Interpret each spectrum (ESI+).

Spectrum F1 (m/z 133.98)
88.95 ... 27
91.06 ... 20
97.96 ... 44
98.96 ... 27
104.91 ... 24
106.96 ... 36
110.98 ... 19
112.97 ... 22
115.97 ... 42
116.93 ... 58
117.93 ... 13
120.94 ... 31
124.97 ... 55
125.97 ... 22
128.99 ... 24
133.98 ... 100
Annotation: Likely inorganic or metal-containing ion. This scan alone may not settle the call. Estimated probability 0.77. Retention time: 1.0 min.

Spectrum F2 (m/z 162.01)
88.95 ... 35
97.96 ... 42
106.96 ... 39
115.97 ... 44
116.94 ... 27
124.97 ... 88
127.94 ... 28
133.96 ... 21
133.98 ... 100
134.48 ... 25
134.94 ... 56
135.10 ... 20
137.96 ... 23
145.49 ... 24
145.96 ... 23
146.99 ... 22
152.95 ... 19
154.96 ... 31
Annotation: Likely inorganic or metal-containing ion. This scan alone may not settle the call. Estimated probability 0.62. Retention time: 1.0 min.

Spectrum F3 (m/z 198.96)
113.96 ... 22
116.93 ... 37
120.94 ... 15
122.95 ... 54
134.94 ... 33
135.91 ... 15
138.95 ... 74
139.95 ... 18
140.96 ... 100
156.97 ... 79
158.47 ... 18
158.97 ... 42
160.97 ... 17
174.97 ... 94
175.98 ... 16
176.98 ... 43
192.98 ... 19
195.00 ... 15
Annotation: Likely inorganic or metal-containing ion. This scan alone may not settle the call. Estimated probability 0.78. Retention time: 1.0 min.

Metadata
Species: Homo sapiens
MS platform: maXis
Preparation in this study: Mucus samples analysed by UPLC-MS/MS on a maXis QTOF instrument.
Sample: material: sinus mucus
Dataset: CF sinusitis samples
Repository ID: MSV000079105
